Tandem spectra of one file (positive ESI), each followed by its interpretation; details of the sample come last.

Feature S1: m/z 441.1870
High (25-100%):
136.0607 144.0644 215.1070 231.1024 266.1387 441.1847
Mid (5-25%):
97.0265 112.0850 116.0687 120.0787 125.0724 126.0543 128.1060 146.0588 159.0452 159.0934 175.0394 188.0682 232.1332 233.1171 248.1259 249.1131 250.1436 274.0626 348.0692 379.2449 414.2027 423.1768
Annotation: Candidate ion formulas, none certain: C20H30ClN4O5+ (score 0.11, explains 92%). Losses from the precursor: H2O to 423.1768. Fragments with one fitting formula: 116.0687 C5H10NO2+. RT 5.4 min.

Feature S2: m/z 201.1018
High (25-100%):
98.0588 [C5H8NO+] 115.0536 [C9H7+ loss of C3H6N2O] 128.0608 129.0687 [C10H9+ loss of C2H4N2O] 141.0695 [C11H9+ loss of CH4N2O] 153.0695 154.0753 155.0847 201.1035
Mid (5-25%):
95.0613 [C5H7N2+] 100.0748 103.0526 [C8H7+ loss of C4H6N2O] 106.9898 116.0573 123.0562 [C6H7N2O+ loss of C6H6] 124.1096 126.0487 127.0568 130.0661 131.0873 140.0616 142.0734 155.0601 [C10H7N2+ loss of C2H6O] 156.0885 157.0646 [C11H9O+ loss of CH4N2] 159.0747 169.1363 197.1292
Annotation: Ion formula probably C12H13N2O+. Estimated probability 0.57. RT 5.5 min.

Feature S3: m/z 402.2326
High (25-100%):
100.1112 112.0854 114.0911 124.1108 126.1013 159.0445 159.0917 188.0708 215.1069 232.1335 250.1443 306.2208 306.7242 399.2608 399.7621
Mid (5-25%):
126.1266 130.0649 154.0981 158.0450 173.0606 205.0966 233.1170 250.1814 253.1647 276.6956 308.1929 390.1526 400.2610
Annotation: Fragments with one fitting formula: 126.1266 C8H16N+, 100.1112 C6H14N+. RT 5.8 min.

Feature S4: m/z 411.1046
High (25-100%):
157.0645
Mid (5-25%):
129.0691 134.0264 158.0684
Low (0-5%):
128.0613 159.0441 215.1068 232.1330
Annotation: Not annotated. RT 6.0 min.

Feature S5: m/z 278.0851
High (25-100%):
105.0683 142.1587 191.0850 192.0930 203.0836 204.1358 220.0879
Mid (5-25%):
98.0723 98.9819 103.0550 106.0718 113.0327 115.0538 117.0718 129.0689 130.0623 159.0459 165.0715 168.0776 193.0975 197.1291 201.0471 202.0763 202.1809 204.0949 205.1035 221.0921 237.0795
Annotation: Not annotated. RT 6.1 min.

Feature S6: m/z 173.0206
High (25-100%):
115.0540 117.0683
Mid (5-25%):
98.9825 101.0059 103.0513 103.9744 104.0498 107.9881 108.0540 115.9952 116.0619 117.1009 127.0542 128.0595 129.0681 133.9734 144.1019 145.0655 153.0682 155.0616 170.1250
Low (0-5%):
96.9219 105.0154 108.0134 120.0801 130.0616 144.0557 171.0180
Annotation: Ion formula probably C3H10O6P+. A better scan would help confirm this. Some main peaks are unassigned, so the spectrum may be mixed. RT 6.2 min.

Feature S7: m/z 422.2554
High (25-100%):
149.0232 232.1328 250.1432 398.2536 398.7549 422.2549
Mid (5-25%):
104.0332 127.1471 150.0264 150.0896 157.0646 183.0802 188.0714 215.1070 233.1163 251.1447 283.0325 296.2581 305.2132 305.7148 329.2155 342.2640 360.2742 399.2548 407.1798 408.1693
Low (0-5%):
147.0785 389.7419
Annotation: Candidate ion formulas, none certain: C20H40NO6S+ (score 0.13, explains 73%). Fragments with one fitting formula: 127.1471 C9H19+, 104.0332 C3H6NO3+. RT 6.3 min.

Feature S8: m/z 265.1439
High (25-100%):
117.0687 [C9H9+]
Mid (5-25%):
115.0533 [C9H7+] 118.0721 128.0611 129.0685 [C10H9+] 141.0688 [C11H9+] 143.0847 [C11H11+] 161.0960 [C11H13O+] 169.1009 [C13H13+ loss of C2H8O4]
Low (0-5%):
167.0855 [C13H11+ loss of C2H10O4]
Annotation: C15H21O4+; most likely C15H20O4 as [M+H]+. No structure assigned. Estimated probability 0.79. RT 6.9 min.

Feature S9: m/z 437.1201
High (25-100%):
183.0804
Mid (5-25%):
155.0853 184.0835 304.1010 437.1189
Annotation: Unknown. RT 6.9 min.

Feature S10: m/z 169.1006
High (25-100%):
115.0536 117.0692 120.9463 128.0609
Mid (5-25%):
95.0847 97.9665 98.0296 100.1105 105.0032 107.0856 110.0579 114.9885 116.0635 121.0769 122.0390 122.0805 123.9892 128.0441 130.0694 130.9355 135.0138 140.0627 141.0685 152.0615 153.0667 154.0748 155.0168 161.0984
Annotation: Ion formula probably C13H13+. Some main peaks are unassigned, so the spectrum may be mixed. RT 6.9 min.

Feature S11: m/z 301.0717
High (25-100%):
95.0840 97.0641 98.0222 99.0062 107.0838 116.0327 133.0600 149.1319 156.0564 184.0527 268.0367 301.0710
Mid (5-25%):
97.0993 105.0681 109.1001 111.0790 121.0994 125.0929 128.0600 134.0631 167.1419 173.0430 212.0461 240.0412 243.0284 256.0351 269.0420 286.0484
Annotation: Fragments with one fitting formula: 116.0327 C4H6NO3+, 97.0993 C7H13+. RT 7.0 min.

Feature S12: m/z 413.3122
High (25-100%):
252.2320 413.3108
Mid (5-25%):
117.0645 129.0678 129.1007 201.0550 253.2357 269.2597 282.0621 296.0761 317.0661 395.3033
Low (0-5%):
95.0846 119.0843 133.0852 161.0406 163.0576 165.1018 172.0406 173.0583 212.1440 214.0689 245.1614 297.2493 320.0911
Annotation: Candidate ion formulas, none certain: C26H41N2O2+ (score 0.59, explains 77%); C19H46N2O5P+ (score 0.10, explains 80%); C21H41N4O4+ (score 0.08, explains 83%). Top candidate: [M+H]+ of C26H40N2O2. Under C26H41N2O2+: assigned ions: 395.3033 C26H39N2O+, 269.2597 C16H33N2O+, 252.2320 C16H30NO+, 129.1007 C6H13N2O+, 129.0678 C10H9+, 117.0645 C4H9N2O2+. RT 7.2 min.

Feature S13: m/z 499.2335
High (25-100%):
102.0667 [C3H8N3O+] 124.0804 133.0849 144.0760 [C5H10N3O2+] 317.0645 [C17H9N4O3+]
Mid (5-25%):
115.0737 [C6H11O2+] 120.0799 [C8H10N+] 130.0645 [C9H8N+] 131.0702 [C6H11O3+] 146.0950 [C10H12N+] 155.0977 157.0641 [C11H9O+] 159.0914 [C10H11N2+] 166.0894 168.1070 170.0598 [C11H8NO+] 177.1114 188.1051 [C12H14NO+] 234.1296 287.2057 288.2057 289.1328 [C19H17N2O+] 302.0431 306.1615 [C19H20N3O+] 313.1575 [C23H21O+] 318.0717 [C19H12NO4+] 361.2368 441.2067
Annotation: Ion formula probably C29H31N4O4+. A better scan would help confirm this. Estimated probability 0.66. RT 7.2 min.
Possible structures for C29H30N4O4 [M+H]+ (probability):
- NC(Cc1c[nH]c2ccccc12)C(=O)NC(Cc1ccccc1)C(=O)NC(Cc1ccccc1)C(=O)O: 0.31
- other: 0.69

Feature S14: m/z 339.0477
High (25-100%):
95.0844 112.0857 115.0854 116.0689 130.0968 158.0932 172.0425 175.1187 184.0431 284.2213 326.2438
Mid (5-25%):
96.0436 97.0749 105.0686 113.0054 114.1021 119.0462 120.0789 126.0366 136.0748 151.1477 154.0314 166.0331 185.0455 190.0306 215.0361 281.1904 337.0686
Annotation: Fragments with one fitting formula: 116.0689 C5H10NO2+, 115.0854 C5H11N2O+. RT 7.3 min.

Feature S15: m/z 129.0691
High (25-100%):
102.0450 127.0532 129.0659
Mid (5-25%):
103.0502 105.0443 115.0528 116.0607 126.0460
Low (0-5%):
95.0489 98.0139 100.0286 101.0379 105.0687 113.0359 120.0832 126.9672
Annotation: Ion formula C10H9+; adduct and structure open. RT 7.4 min.

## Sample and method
Organism or sample type: Photorhabdus or Xenorhabdus
MS platform: impact
Preparation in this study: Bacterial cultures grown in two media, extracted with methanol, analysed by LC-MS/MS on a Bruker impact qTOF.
This injection: method: Bruker impact qTOF LC-MS/MS; material: bacterial culture extract; extract: methanol
Title: PhotoXeno Thai screen
